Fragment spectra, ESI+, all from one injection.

Spectrum(Title="S1", PrecursorMz=497.3229, peaks={97.102: 7, 98.985: 15, 111.118: 14, 140.068: 20, 155.010: (100, "C3H8O5P+"), 173.020: (32, "C3H10O6P+"), 229.047: (41, "C6H14O7P+"), 325.304: 12, 423.287: (10, "C21H44O6P+"), 497.323: (71, "C24H50O8P+ precursor")})
A weak lead: LPG O-18:1, C24H49O8P, [M+H]+. A better scan would help confirm this. RT 9.3 min.

Spectrum(Title="S2", PrecursorMz=431.3501, peaks={151.076: (100, "C9H11O2+"), 152.081: 11, 165.093: 4, 294.292: 2, 412.319: 2, 413.339: (5, "C28H45O2+"), 429.288: 6, 431.349: (15, "C28H47O3+ precursor")})
Likely formula C28H46O3 ([M+H]+, ion C28H47O3+). A better scan would help confirm this. RT 9.3 min.
Chance of each structure for C28H46O3 [M+H]+: Cc1c(O)cc2c(c1C)OC(C)(C(=O)CCC(C)CCCC(C)CCCC(C)C)CC2 (in silico) 7% | Cc1c(O)cc2c(c1C)OC(C)(CCCC(C)CCCC(C)CCCC(C)C)CC2=O 4% | not listed 89%

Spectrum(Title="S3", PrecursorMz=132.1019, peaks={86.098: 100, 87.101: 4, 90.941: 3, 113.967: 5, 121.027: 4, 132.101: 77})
Ion formula C6H14NO2+; adduct and structure open. A better scan would help confirm this. RT 9.3 min.

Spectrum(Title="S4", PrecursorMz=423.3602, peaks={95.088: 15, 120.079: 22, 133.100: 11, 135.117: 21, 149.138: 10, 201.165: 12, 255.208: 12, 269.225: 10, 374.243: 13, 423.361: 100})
Low-mass fragments fit 135.117 C10H15+, 133.100 C10H13+. RT 9.3 min.

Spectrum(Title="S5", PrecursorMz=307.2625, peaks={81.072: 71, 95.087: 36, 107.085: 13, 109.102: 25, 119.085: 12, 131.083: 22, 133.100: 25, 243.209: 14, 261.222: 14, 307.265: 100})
Mass differences fit C2H6O to 261.222. Low-mass fragments fit 119.085 C9H11+, 109.102 C8H13+, 107.085 C8H11+. RT 9.3 min.

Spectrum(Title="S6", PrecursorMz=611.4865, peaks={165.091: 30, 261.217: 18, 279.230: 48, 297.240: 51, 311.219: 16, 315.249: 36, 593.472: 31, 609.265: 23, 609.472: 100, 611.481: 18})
Tentative composition C36H67O7+. A better scan would help confirm this. RT 9.3 min.

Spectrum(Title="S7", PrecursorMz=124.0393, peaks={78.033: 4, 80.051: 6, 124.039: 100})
Tentative composition C6H6NO2+. A better scan would help confirm this. RT 9.4 min.

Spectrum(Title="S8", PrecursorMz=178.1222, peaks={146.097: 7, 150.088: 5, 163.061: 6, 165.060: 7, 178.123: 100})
Tentative composition C11H16NO+. A better scan would help confirm this. RT 9.4 min.

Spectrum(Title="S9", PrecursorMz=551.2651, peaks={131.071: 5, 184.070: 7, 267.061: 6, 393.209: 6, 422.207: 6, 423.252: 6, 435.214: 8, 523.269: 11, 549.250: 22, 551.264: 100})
Mass differences fit CO to 523.269. RT 9.4 min.

Spectrum(Title="S10", PrecursorMz=595.2909, peaks={433.200: 5, 434.206: (3, "C25H28N3O4+"), 447.220: (5, "C31H29NO2+•"), 448.230: 7, 462.239: (5, "C27H32N3O4+"), 463.242: 4, 535.268: (16, "C33H35N4O3+"), 536.276: 4, 580.267: (3, "C34H36N4O5+•"), 595.291: (100, "C35H39N4O5+ precursor")})
Tentative composition C35H39N4O5+. A better scan would help confirm this. RT 9.4 min.

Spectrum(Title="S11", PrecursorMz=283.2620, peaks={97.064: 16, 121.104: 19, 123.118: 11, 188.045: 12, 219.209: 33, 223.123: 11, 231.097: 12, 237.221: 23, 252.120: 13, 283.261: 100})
Ion formula C18H35O2+; adduct and structure open. RT 9.5 min.

Spectrum(Title="S12", PrecursorMz=633.4688, peaks={279.231: (5, "C18H31O2+"), 297.256: 3, 319.227: (5, "C20H31O3+"), 337.233: (34, "C18H34NaO4+"), 338.243: 7, 596.492: 3, 630.375: 4, 631.409: 5, 631.458: 6, 633.469: (100, "C36H66NaO7+ precursor")})
Tentative composition C36H66NaO7+. RT 9.5 min.

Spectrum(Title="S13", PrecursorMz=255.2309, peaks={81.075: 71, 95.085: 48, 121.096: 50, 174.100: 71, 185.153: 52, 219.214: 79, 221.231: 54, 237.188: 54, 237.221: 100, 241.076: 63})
A weak lead: FA 16:1, C16H30O2, [M+H]+. Much of the strong signal is not assigned to this ion. RT 9.5 min.

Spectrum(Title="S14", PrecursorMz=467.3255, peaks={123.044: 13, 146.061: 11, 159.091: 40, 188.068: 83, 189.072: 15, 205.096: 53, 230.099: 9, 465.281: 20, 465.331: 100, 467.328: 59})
Ion formula C29H43N2O3+; adduct and structure open. A better scan would help confirm this. Much of the strong signal is not assigned to this ion. RT 9.5 min.

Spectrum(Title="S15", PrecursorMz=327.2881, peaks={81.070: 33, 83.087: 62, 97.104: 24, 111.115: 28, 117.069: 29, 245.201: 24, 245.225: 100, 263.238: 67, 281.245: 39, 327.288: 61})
Ion formula C20H39O3+; adduct and structure open. Possibly formed in the source. RT 9.5 min.

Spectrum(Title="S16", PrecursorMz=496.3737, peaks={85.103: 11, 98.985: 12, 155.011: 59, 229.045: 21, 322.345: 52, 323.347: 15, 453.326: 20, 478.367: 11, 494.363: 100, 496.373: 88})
Tentative composition C25H55NO6P+. A better scan would help confirm this. RT 9.5 min.

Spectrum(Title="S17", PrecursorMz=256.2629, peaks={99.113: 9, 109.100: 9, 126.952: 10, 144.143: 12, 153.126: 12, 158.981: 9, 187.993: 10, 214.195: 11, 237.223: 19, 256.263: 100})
Tentative composition C16H34NO+. RT 9.5 min.

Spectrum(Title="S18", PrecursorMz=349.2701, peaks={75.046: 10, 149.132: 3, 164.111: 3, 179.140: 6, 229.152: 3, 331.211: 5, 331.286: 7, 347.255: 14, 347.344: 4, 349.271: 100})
Tentative composition C22H37O3+. A better scan would help confirm this. RT 9.5 min.

Spectrum(Title="S19", PrecursorMz=423.2859, peaks={75.046: 6, 83.087: 8, 95.084: 6, 97.103: 11, 98.985: 23, 111.117: (6, "C8H15+"), 127.014: (10, "C2H8O4P+"), 155.011: (62, "C3H8O5P+"), 183.041: (100, "C5H12O5P+"), 297.278: (13, "C19H37O2+")})
Tentative composition C21H44O6P+. A better scan would help confirm this. RT 9.6 min.

Spectrum(Title="S20", PrecursorMz=683.5429, peaks={349.272: 11, 350.273: 8, 351.278: 2, 353.265: (100, "C19H38NaO4+"), 354.270: 16})
Tentative composition C38H76NaO8+. RT 9.6 min.

Spectrum(Title="S21", PrecursorMz=537.2860, peaks={145.086: (4, "C7H13O3+"), 421.237: (6, "C28H29N4+"), 422.242: (7, "C25H32N3O3+"), 437.269: (6, "C29H33N4+"), 438.274: (4, "C29H34N4+•"), 509.292: (19, "C32H37N4O2+"), 510.292: 4, 522.257: 4, 535.308: 4, 537.285: (100, "C33H37N4O3+ precursor")})
Likely formula C33H36N4O3 ([M+H]+, ion C33H37N4O3+). RT 9.6 min.

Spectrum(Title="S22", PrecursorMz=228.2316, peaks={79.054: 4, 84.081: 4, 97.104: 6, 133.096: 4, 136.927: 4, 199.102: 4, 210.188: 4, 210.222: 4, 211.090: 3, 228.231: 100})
Tentative composition C14H30NO+. RT 9.6 min.

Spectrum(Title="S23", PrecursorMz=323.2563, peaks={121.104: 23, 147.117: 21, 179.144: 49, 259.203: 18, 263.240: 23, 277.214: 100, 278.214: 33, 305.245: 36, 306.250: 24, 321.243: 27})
Ion formula C20H35O3+; adduct and structure open. RT 9.6 min.

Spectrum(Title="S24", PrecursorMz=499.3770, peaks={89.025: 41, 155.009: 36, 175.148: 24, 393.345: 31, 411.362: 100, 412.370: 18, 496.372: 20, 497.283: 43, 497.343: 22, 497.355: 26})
Tentative composition C32H51O4+. Much of the strong signal is not assigned to this ion. RT 9.6 min.

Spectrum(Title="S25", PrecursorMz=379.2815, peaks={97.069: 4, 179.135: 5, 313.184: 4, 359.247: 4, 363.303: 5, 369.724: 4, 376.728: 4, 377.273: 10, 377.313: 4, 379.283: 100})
Ion formula C21H40NaO4+; adduct and structure open. Another ion of the same compound would help confirm this. RT 9.6 min.

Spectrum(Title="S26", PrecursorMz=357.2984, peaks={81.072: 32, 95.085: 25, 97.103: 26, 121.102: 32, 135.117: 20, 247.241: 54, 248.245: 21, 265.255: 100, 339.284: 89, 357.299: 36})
Ion formula C21H41O4+; adduct and structure open. A better scan would help confirm this. RT 9.7 min.

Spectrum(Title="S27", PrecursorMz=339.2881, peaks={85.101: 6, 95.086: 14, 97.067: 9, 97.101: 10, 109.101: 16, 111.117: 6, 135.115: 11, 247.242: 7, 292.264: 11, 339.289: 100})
Ion formula C21H39O3+; adduct and structure open. RT 9.7 min.

Spectrum(Title="S28", PrecursorMz=270.2785, peaks={111.118: 2, 156.997: 2, 200.198: 2, 210.216: 3, 228.231: (21, "C14H30NO+"), 229.235: 4, 233.126: 2, 251.202: 3, 265.256: 2, 270.278: (100, "C17H36NO+ precursor")})
Likely formula C17H35NO ([M+H]+, ion C17H36NO+). RT 9.7 min.

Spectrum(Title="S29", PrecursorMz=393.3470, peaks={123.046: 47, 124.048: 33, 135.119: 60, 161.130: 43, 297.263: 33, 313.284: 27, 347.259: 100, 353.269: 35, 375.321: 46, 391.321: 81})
No confident match or formula. RT 9.7 min.

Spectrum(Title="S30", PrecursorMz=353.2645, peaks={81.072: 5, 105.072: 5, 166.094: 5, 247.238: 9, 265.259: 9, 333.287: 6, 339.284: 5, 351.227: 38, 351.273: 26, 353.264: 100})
Tentative composition C19H38NaO4+. Another ion of the same compound would help confirm this. RT 9.7 min.

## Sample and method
Species: Mus musculus
Mass spectrometer: maXis
Preparation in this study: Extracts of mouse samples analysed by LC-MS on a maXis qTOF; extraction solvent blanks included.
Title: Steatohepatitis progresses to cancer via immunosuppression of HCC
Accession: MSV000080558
